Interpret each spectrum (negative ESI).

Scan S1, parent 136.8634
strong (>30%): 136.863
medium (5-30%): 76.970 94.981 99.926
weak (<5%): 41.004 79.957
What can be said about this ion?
Reads as inorganic or metal-containing ion. This scan alone may not settle the call. The spectrum may be mixed. Eluted at 1108 s. CE 77.

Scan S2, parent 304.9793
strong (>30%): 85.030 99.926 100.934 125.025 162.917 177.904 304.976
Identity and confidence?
Reads as inorganic or metal-containing ion. Eluted at 1110 s. CE 77.

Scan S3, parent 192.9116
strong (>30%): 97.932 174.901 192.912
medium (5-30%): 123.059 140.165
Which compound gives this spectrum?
Reads as inorganic or metal-containing ion. Eluted at 1107 s. CE 77.

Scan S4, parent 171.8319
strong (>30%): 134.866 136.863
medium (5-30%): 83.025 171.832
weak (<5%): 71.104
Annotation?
Reads as inorganic or metal-containing ion. This scan alone may not settle the call. Eluted at 1105 s. CE 77.

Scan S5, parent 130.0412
strong (>30%): 130.041 [C7H4N3- (precursor)]
medium (5-30%): 62.915 64.007 [C3N2-•]
Annotation?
C7H4N3-; most likely C7H5N3 as [M-H]-. No structure assigned. This scan alone may not settle the call. Eluted at 1109 s. CE 77.

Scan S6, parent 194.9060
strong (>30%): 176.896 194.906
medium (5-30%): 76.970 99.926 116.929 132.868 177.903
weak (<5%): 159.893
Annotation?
Reads as inorganic or metal-containing ion. Eluted at 1106 s. CE 77.

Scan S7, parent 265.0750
strong (>30%): 59.014 [C2H3O2-]
medium (5-30%): 96.960 [HO4S- (loss of C10H16O2)] 121.926 173.150
What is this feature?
Tentative composition C10H17O6S-. Eluted at 1109 s. CE 77.

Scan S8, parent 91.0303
strong (>30%): 50.004 [C3N- (loss of C2H3N)] 91.030 [C5H3N2- (precursor)]
medium (5-30%): 40.991 48.018 64.007 [C3N2-•]
Best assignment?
C5H3N2-; most likely C5H4N2 as [M-H]-. No structure assigned. Eluted at 1106 s. CE 77.
Chance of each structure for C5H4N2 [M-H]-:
Pyrrole-2-carbonitrile, N#Cc1ccc[nH]1 0.14
1H-pyrrole-3-carbonitrile, N#Cc1cc[nH]c1 0.04
not listed 0.82

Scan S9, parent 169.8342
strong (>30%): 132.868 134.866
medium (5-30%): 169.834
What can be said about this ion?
Reads as inorganic or metal-containing ion. Eluted at 1107 s. CE 77.

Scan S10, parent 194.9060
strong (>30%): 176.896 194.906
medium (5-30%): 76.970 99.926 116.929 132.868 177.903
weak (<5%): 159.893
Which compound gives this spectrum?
Reads as inorganic or metal-containing ion. Eluted at 1109 s. CE 77.

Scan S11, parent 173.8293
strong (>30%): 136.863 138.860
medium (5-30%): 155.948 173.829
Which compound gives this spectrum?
Reads as inorganic or metal-containing ion. Eluted at 1106 s. CE 77.

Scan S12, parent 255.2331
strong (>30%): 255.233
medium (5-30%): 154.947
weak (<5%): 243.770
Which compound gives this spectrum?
Ion formula C16H31O2-; adduct and structure open. This scan alone may not settle the call. Eluted at 1110 s. CE 77.

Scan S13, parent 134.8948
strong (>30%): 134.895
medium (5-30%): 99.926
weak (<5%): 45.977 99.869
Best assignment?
Reads as inorganic or metal-containing ion. This scan alone may not settle the call. The spectrum may be mixed. Eluted at 1108 s. CE 77.

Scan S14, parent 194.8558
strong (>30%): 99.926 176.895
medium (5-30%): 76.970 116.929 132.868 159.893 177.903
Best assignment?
Reads as inorganic or metal-containing ion. The spectrum may be mixed. Eluted at 1111 s. CE 77.

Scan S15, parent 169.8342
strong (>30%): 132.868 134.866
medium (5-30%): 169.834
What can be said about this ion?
Reads as inorganic or metal-containing ion. Eluted at 1110 s. CE 77.

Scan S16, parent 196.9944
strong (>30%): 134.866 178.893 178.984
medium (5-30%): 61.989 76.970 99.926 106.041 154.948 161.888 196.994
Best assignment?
Reads as inorganic or metal-containing ion. The spectrum may be mixed. Eluted at 1107 s. CE 77.

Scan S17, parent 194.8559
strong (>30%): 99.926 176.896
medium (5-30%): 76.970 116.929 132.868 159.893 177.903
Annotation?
Reads as inorganic or metal-containing ion. The spectrum may be mixed. Eluted at 1107 s. CE 77.

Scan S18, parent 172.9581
strong (>30%): 154.948 [C2H3O4S2- (loss of H2O)]
medium (5-30%): 76.970 [CHO2S- (loss of CH4O3S)]
weak (<5%): 86.888 172.958 [C2H5O5S2- (precursor)]
What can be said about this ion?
Tentative composition C2H5O5S2-. This scan alone may not settle the call. Eluted at 1110 s. CE 77.

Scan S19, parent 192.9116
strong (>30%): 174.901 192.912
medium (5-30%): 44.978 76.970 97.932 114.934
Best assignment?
Reads as inorganic or metal-containing ion. This scan alone may not settle the call. Eluted at 1111 s. CE 77.

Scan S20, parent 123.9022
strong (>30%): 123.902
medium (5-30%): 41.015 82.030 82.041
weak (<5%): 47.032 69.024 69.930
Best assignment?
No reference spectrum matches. No confident formula. Eluted at 1109 s. CE 77.

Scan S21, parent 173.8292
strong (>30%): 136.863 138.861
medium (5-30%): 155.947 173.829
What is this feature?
Reads as inorganic or metal-containing ion. Eluted at 1110 s. CE 77.

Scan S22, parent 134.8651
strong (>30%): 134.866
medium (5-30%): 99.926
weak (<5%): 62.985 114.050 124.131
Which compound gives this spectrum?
Reads as inorganic or metal-containing ion. The spectrum may be mixed. Eluted at 1107 s. CE 77.

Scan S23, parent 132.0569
strong (>30%): 50.003 [C3N- (loss of C4H6N2)] 67.030 [C3H3N2- (loss of C4H3N)] 91.031 [C5H3N2- (loss of C2H3N)] 132.057 [C7H6N3- (precursor)]
Annotation?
C7H6N3-; most likely C7H7N3 as [M-H]-. No structure assigned. This scan alone may not settle the call. Eluted at 1110 s. CE 77.
Chance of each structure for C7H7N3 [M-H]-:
2-(1H-pyrrol-2-yl)-1H-imidazole, c1c[nH]c(-c2ncc[nH]2)c1 0.08
1H-pyrrolo[1,2-a][1,3,5]triazepine, C1=Cn2cccc2NC=N1 0.03
not listed 0.89

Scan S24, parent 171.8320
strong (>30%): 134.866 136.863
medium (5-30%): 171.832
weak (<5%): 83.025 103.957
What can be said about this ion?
Reads as inorganic or metal-containing ion. This scan alone may not settle the call. Eluted at 1109 s. CE 77.

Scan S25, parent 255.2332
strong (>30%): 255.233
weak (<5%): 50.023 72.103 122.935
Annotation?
Ion formula C16H31O2-; adduct and structure open. Eluted at 1107 s. CE 77.

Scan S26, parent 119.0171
strong (>30%): 76.970 [CHO2S- (loss of C3H6)] 119.017 [C4H7O2S- (precursor)]
medium (5-30%): 59.967 60.975 [CHOS- (loss of C3H6O)] 101.007 [C4H5OS- (loss of H2O)] 101.924
weak (<5%): 40.935 94.981
Which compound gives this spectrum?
Tentative composition C4H7O2S-. Class: Sulfonyls. Eluted at 1105 s. CE 77.

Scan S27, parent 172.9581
strong (>30%): 76.970 [CHO2S- (loss of CH4O3S)] 154.947 [C2H3O4S2- (loss of H2O)]
medium (5-30%): 172.959 [C2H5O5S2- (precursor)]
What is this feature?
Tentative composition C2H5O5S2-. This scan alone may not settle the call. Eluted at 1106 s. CE 77.

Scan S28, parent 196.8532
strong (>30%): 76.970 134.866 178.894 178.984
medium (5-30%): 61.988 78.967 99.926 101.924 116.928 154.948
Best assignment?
Reads as inorganic or metal-containing ion. The spectrum may be mixed. Eluted at 1108 s. CE 77.

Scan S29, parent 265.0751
strong (>30%): 59.014 [C2H3O2-]
medium (5-30%): 85.029 [C4H5O2- (loss of C6H12O4S)] 96.960 [HO4S- (loss of C10H16O2)]
Which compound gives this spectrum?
C10H17O6S-; most likely C10H18O6S as [M-H]-. No structure assigned. This scan alone may not settle the call. Eluted at 1105 s. CE 77.

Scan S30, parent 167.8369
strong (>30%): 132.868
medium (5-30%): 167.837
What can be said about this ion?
Reads as inorganic or metal-containing ion. Eluted at 1107 s. CE 77.

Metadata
Organism or sample type: Escherichia coli
MS platform: Thermo Orbitrap Exploris 240
Strain: clinical isolate
Time: 2 h
Dose: 4x MIC
Material: bacterial cell pellet
Data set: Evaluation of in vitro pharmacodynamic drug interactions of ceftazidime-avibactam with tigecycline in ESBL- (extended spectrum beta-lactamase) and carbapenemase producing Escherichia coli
